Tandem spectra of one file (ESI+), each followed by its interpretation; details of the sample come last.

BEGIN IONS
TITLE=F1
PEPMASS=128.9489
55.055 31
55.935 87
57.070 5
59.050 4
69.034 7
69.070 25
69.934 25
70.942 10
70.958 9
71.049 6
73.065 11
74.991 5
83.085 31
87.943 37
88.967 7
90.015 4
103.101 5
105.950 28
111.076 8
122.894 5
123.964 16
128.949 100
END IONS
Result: Unknown. Observed at 27.9 min.

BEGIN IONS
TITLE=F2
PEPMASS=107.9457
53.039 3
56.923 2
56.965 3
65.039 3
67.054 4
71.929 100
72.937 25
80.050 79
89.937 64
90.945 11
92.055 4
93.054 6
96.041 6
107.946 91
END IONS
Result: No confident match or formula. Observed at 27.5 min.

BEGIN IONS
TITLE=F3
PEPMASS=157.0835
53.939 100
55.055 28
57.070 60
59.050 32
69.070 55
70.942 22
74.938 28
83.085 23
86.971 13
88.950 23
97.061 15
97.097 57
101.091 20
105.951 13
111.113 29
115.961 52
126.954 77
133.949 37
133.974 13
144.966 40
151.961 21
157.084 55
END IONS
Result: Tentative composition C6H14NaO3+. The call may need more than this one scan. Some main peaks are unassigned, so the spectrum may be mixed. Observed at 26.9 min.

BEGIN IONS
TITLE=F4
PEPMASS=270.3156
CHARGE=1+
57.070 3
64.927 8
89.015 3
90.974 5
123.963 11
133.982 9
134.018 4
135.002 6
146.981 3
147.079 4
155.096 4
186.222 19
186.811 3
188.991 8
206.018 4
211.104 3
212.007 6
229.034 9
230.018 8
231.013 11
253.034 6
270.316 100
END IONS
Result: Ion formula C18H40N+; adduct and structure open. Observed at 26.0 min.

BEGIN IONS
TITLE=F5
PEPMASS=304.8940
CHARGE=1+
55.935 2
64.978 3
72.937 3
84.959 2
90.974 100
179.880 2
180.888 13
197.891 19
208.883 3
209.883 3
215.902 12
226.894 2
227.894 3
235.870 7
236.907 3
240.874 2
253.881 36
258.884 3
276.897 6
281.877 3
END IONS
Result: Reads as inorganic or metal-containing ion. Estimated probability 0.80. Observed at 26.3 min.

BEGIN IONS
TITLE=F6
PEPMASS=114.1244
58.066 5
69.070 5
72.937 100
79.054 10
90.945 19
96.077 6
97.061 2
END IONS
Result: No annotation. Observed at 26.3 min.

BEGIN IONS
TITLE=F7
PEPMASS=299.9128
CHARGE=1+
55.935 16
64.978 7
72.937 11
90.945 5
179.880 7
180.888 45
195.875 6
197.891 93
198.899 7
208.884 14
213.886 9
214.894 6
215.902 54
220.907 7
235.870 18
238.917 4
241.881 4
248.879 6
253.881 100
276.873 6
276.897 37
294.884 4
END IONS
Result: Reads as inorganic or metal-containing ion. Estimated probability 0.80. Observed at 26.3 min.

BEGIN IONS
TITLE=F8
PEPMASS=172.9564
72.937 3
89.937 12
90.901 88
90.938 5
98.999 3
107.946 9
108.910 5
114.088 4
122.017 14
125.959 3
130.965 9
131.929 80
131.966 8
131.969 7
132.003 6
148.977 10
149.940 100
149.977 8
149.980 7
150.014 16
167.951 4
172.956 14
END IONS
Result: Reads as inorganic or metal-containing ion. Estimated probability 0.80. Observed at 26.2 min.

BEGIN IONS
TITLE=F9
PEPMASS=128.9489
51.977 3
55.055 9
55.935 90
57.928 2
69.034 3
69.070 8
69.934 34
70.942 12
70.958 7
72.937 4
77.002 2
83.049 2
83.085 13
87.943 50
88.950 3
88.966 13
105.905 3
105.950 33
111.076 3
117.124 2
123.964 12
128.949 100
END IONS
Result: Not annotated. Observed at 26.5 min.

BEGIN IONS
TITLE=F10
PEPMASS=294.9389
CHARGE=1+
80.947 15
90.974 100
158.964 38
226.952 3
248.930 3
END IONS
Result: Reads as inorganic or metal-containing ion. Estimated probability 0.80. Observed at 26.0 min.

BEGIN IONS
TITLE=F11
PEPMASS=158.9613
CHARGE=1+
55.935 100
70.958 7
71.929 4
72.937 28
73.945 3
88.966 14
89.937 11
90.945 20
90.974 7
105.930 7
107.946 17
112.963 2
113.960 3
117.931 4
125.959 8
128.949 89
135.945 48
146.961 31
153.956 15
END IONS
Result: Reads as inorganic or metal-containing ion. Estimated probability 0.80. Observed at 27.8 min.

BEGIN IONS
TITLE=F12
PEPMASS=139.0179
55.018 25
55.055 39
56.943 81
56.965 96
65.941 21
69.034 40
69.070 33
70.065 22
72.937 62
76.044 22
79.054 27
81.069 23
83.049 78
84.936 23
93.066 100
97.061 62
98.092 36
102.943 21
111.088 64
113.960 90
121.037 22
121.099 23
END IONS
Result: Unassigned. Observed at 26.2 min.

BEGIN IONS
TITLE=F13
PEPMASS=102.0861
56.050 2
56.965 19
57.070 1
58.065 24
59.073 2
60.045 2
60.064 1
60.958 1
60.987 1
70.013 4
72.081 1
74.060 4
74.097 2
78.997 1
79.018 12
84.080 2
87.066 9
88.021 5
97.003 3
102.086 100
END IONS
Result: No confident match or formula. Observed at 26.2 min.

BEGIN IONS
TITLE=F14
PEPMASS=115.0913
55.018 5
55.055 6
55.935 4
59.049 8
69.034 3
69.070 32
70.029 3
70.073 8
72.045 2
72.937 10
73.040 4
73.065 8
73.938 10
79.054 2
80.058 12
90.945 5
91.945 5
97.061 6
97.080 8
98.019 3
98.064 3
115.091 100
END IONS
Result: Losses from the precursor: H2O to 97.080. Observed at 27.9 min.

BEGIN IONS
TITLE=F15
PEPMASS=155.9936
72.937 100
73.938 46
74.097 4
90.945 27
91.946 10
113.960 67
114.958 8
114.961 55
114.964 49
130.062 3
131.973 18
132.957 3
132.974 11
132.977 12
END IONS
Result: Reads as inorganic or metal-containing ion. Estimated probability 0.80. Observed at 26.3 min.

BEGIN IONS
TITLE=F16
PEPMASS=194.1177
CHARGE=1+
58.065 22 C3H8N+ (loss of C8H8O2)
107.044 8
135.043 89 C8H7O2+ (loss of C3H9N)
141.971 3
170.914 6
170.973 4
188.925 13
194.118 100 C11H16NO2+ (precursor)
END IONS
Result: Tentatively (4-carboxyphenyl)methyl-trimethylazanium, C[N+](C)(C)Cc1ccc(C(=O)O)cc1 (C11H16NO2, [M]+). Estimated probability 0.56. Observed at 26.9 min.
Structure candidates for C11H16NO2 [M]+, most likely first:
  (4-carboxyphenyl)methyl-trimethylazanium, C[N+](C)(C)Cc1ccc(C(=O)O)cc1, p=56%
  (3-carboxyphenyl)methyl-trimethylazanium, C[N+](C)(C)Cc1cccc(C(=O)O)c1, p=6%
  none of these, p=38%

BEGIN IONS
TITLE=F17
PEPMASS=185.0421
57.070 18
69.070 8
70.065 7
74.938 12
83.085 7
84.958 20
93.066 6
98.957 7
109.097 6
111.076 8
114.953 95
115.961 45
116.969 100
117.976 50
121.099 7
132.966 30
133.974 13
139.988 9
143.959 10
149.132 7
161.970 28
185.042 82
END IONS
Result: Tentative composition C6H10NaO5+. Observed at 28.0 min.

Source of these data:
Organism or sample type: Caenorhabditis elegans
Acquired on: Q Exactive HF
Sample metadata: material: spent medium (exo-metabolome); genotype: cest-33 mutant; method: positive ion mode
Title: Modular metabolite assembly in C. elegans depends on carboxylesterases and formation of lysosome-related organelles
